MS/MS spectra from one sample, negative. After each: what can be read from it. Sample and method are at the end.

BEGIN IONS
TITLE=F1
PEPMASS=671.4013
59.0139 2 C2H3O2-
61.9883 2
71.0139 1
135.0815 1
149.0609 4 C9H9O2-
150.0687 56 C9H10O2-•
151.0719 2
161.0971 1
163.0766 9 C10H11O2-
164.0842 14 C10H12O2-•
178.1007 1
179.1078 30 C11H15O2-
180.1114 1
329.2331 23
330.2365 2
491.3375 6
492.3404 1
494.3256 2
508.3401 7
509.3481 31
510.3518 5
671.4012 100 C35H59O12- (precursor)
END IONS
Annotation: Likely formula C35H60O12 ([M-H]-, ion C35H59O12-). Confidence 0.74. Collision energy 27.5.

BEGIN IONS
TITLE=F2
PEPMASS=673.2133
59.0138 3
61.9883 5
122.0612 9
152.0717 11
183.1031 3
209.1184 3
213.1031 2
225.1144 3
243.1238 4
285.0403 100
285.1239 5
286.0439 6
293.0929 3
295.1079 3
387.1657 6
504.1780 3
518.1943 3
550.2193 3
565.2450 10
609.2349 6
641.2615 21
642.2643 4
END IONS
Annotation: Best ion formula, uncertain: C33H37O15-. Collision energy 27.5.

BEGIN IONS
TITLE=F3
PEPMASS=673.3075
59.0138 13 C2H3O2-
61.9882 1
71.0138 7 C3H3O2-
73.0295 2
75.0087 1
83.0139 1
85.0296 3
89.0245 2
101.0245 3
103.0037 100 C3H3O4-
104.0071 1
113.0245 2
479.2660 3
497.2747 9
498.2786 1
673.3081 18 C32H49O15- (precursor)
END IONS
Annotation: Likely formula C32H50O15 ([M-H]-, ion C32H49O15-). Confidence 0.85. Collision energy 27.5.

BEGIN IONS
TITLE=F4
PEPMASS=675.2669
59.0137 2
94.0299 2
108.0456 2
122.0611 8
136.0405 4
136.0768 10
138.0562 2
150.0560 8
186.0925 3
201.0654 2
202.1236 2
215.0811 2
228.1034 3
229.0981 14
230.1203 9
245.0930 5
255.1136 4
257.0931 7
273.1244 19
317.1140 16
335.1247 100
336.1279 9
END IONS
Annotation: By mass alone: 150.0560 C8H8NO2-, 136.0768 C8H10NO-, 122.0611 C7H8NO-. Collision energy 27.5.

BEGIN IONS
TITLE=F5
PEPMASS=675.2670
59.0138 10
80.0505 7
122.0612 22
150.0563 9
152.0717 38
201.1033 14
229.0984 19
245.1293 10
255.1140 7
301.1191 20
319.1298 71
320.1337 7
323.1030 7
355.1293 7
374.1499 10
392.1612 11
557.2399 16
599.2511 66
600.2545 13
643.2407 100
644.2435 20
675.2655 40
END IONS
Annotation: Likely formula C35H40N4O10 ([M-H]-, ion C35H39N4O10-). Collision energy 27.5.

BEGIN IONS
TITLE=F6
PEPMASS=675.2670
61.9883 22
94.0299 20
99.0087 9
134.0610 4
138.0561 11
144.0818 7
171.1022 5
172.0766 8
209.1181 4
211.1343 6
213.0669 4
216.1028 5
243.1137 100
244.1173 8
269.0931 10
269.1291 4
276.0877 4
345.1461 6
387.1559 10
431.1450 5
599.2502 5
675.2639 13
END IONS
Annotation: By mass alone: 144.0818 C10H10N-, 138.0561 C7H8NO2-, 99.0087 C4H3O3-, 94.0299 C5H4NO-. Collision energy 27.5.

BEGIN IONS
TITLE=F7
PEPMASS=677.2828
59.0138 6 C2H3O2-
61.9883 21
71.0138 6 C3H3O2-
80.0506 7 C5H6N-
94.0298 6 C5H4NO-
116.9283 5
134.0613 7 C8H8NO-
136.0768 59 C8H10NO-
180.0664 6 C9H10NO3-
188.0717 15 C11H10NO2-
225.1027 5
229.1342 5
253.0982 9 C15H13N2O2-
295.1086 24
307.1086 16
444.1929 30 C26H26N3O4-
445.1958 5
488.1823 61 C24H28N2O9-•
489.1858 8
520.2085 100 C25H32N2O10-•
521.2115 16
617.3550 8
END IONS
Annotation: Best ion formula, uncertain: C35H41N4O10-. Confidence 0.78. Collision energy 27.5.

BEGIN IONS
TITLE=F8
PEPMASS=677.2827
94.0299 45 C5H4NO-
120.0820 33 C8H10N-
122.0612 45 C7H8NO-
138.0562 19 C7H8NO2-
152.0718 96 C8H10NO2-
237.1032 12 C15H13N2O-
239.1189 10 C15H15N2O-
264.0904 10
279.1138 34
323.1031 10
402.1846 10 C24H24N3O3-
488.1820 12 C24H28N2O9-•
489.1903 14 C24H29N2O9-
520.2088 24 C25H32N2O10-•
541.2458 10
585.2354 29
617.2605 36
627.2467 24 C34H35N4O8- (loss of CH6O2)
645.2564 100
646.2595 19
659.2709 16
677.2820 43 C35H41N4O10- (precursor)
END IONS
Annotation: Ion formula C35H41N4O10-; adduct and structure open. Confidence 0.97. Collision energy 27.5.

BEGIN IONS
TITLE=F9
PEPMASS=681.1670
59.0138 14 C2H3O2-
71.0138 5 C3H3O2-
75.0087 18 C2H3O3-
87.0088 4
99.0087 5 C4H3O3-
103.0037 56 C3H3O4-
119.0502 22 C8H7O-
129.0194 12 C5H5O4-
145.0295 13 C9H5O2-
161.0608 8 C10H9O2-
163.0401 20 C9H7O3-
175.0247 3
177.0404 3
187.0398 7 C11H7O3-
191.0716 3
193.0352 11 C6H9O7-
195.0509 100 C6H11O7-
235.0611 21 C12H11O5-
313.0353 4
339.0717 25
340.0760 3
341.0872 15
END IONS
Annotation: Best ion formula, uncertain: C30H33O18-. Confidence 0.83. Collision energy 27.5.

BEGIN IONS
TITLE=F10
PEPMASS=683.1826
57.0344 2
59.0138 5 C2H3O2-
71.0138 13 C3H3O2-
75.0087 16 C2H3O3-
85.0295 3
87.0087 4
89.0244 2
99.0088 8 C4H3O3-
103.0037 1
119.0502 18 C8H7O-
129.0195 17 C5H5O4-
131.0349 1
145.0296 4
159.0297 2
161.0608 2
163.0400 26 C9H7O3-
164.0439 1
177.0404 11 C6H9O6-
195.0509 47 C6H11O7-
205.0500 1
341.0875 100
342.0911 9
END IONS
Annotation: Ion formula C30H35O18-; adduct and structure open. Confidence 1.00. Collision energy 27.5.

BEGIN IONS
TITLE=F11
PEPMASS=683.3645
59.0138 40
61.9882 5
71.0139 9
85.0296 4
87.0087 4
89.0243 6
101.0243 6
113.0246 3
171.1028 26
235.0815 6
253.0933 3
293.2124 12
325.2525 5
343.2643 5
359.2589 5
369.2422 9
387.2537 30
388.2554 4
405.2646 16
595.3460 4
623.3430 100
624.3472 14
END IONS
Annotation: By mass alone: 171.1028 C9H15O3-, 101.0243 C4H5O3-, 89.0243 C3H5O3-, 71.0139 C3H3O2-, 59.0138 C2H3O2-. Collision energy 27.5.

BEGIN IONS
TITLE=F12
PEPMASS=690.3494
59.0138 18 C2H3O2-
71.0138 5 C3H3O2-
73.0294 8 C3H5O2-
83.0139 9 C4H3O2-
101.0244 5 C4H5O3-
117.0346 15 C8H5O-
119.0503 45 C8H7O-
121.0297 9 C7H5O2-
123.0454 4 C7H7O2-
139.1127 9 C9H15O-
145.0295 31 C9H5O2-
162.0319 4
163.0401 22 C9H7O3-
181.1232 4 C11H17O2-
183.1026 14 C10H15O3-
225.1132 15 C12H17O4-
243.1234 14
302.1760 100
303.1791 9
327.1444 5
387.1660 16
690.3489 71 C36H52NO12- (precursor)
END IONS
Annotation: Best ion formula, uncertain: C36H52NO12-. Confidence 0.63. Collision energy 27.5.

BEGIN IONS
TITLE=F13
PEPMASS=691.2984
61.9883 8
94.0299 23 C5H4NO-
136.0768 68 C8H10NO-
138.0562 7 C7H8NO2-
279.0771 8
293.0932 26 C17H13N2O3-
294.1001 7 C14H16NO6-
301.1188 8
319.1302 13 C16H19N2O5-
337.0829 15
443.1852 9 C23H27N2O7-
458.2112 8
487.1752 9 C24H27N2O9-
488.1821 21 C24H28N2O9-•
502.1983 26 C28H28N3O6-
534.2244 37 C26H34N2O10-•
583.2549 7
615.2823 9
641.2634 13 C35H37N4O8- (loss of CH6O2)
659.2722 100
660.2755 20
691.2966 21 C36H43N4O10- (precursor)
END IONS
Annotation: Likely formula C36H44N4O10 ([M-H]-, ion C36H43N4O10-). Confidence 0.90. Collision energy 27.5.

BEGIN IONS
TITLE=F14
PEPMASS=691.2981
80.0505 9 C5H6N-
94.0299 25 C5H4NO-
136.0768 100 C8H10NO-
138.0563 8 C7H8NO2-
229.1343 9
293.0931 18
301.1189 9
319.1298 27
337.0828 9
374.1498 8
443.1857 10
447.1791 8 C22H27N2O8-
488.1821 10 C24H28N2O9-•
502.1979 18 C25H30N2O9-•
534.2243 33 C26H34N2O10-•
583.2574 17
627.2455 25
641.2606 10
659.2717 52
660.2742 10
673.2877 17
691.2980 78 C36H43N4O10- (precursor)
END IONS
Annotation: Likely formula C36H44N4O10 ([M-H]-, ion C36H43N4O10-). Confidence 0.89. Collision energy 27.5.

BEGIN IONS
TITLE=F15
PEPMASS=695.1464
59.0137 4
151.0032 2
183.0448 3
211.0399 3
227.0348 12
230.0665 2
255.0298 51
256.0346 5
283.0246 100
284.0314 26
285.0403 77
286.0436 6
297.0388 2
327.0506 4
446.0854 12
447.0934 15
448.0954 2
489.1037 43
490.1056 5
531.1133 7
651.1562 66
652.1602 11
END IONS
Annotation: Likely formula C30H32O19 ([M-H]-, ion C30H31O19-). Collision energy 27.5.

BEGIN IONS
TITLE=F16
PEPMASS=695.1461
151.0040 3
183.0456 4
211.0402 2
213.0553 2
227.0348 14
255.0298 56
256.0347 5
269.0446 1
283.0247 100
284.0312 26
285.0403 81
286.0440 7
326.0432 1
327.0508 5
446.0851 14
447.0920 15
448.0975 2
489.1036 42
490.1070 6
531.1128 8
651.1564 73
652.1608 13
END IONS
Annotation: Likely formula C30H32O19 ([M-H]-, ion C30H31O19-). Collision energy 27.5.

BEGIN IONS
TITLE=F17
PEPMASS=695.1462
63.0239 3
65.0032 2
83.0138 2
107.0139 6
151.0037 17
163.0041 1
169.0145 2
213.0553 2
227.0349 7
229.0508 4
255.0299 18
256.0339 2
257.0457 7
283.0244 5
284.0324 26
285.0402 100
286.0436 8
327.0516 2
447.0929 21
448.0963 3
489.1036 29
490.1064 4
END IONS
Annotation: Ion formula C30H31O19-; adduct and structure open. Collision energy 27.5.

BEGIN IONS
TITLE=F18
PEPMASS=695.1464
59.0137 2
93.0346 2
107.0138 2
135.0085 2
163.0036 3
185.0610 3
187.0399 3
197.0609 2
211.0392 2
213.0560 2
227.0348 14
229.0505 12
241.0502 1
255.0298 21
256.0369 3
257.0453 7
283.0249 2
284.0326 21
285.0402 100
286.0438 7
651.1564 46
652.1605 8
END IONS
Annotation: Likely formula C30H32O19 ([M-H]-, ion C30H31O19-). Collision energy 27.5.

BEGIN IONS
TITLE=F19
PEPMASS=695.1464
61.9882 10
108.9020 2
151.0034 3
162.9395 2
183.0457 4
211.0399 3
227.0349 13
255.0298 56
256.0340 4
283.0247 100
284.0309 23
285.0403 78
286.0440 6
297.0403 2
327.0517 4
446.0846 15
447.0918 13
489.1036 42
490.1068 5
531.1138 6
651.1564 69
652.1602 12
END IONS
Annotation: Ion formula C30H31O19-; adduct and structure open. Collision energy 27.5.

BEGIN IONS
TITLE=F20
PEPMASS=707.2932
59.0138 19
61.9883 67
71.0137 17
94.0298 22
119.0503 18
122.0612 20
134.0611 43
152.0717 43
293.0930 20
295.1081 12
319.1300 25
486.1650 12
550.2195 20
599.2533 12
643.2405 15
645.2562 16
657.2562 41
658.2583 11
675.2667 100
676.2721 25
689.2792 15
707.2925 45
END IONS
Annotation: By mass alone: 152.0717 C8H10NO2-, 134.0611 C8H8NO-, 122.0612 C7H8NO-, 119.0503 C8H7O-, 94.0298 C5H4NO-, 71.0137 C3H3O2-, 59.0138 C2H3O2-. Collision energy 27.5.

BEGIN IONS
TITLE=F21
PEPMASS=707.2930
94.0299 29 C5H4NO-
122.0612 48 C7H8NO-
134.0612 13 C8H8NO-
138.0560 11 C7H8NO2-
150.0562 10 C8H8NO2-
152.0717 92 C8H10NO2-
245.1302 12 C14H17N2O2-
293.0933 19 C17H13N2O3-
295.1088 11 C17H15N2O3-
301.1200 11 C16H17N2O4-
319.1299 40 C16H19N2O5-
374.1496 12 C19H22N2O6-•
550.2189 25 C26H34N2O11-•
557.2389 15 C28H35N3O9-•
599.2504 39
615.2457 15 C30H37N3O11-•
643.2407 61
644.2439 13
675.2667 100
676.2703 21
689.2816 15
707.2930 75 C36H43N4O11- (precursor)
END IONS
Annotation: Likely formula C36H44N4O11 ([M-H]-, ion C36H43N4O11-). Confidence 0.76. Collision energy 27.5.

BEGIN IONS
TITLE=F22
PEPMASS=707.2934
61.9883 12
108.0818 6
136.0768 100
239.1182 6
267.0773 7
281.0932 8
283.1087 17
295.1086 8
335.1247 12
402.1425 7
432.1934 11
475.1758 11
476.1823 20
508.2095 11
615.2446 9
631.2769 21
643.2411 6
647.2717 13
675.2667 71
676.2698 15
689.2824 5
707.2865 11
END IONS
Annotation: By mass alone: 136.0768 C8H10NO-, 108.0818 C7H10N-. Collision energy 27.5.

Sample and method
Study organism: Sedum alfredii
Instrument: Q Exactive
Dataset: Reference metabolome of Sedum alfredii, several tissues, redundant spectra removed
